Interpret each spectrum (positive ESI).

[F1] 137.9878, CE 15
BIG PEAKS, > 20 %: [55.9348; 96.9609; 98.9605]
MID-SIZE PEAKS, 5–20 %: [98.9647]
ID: Reads as inorganic or metal-containing ion. Retention time: 279 s.

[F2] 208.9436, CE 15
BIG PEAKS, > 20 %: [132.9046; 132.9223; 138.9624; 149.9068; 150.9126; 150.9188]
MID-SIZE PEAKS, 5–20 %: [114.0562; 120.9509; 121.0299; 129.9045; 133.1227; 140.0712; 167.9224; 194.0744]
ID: Reads as inorganic or metal-containing ion. A better scan would help confirm this. Retention time: 280 s.

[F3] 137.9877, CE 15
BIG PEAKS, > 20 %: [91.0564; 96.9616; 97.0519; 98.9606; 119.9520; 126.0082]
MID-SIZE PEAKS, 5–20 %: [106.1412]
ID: Reads as inorganic or metal-containing ion. A better scan would help confirm this. Retention time: 287 s.

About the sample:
Mass spectrometer: Waters SYNAPT G2-S
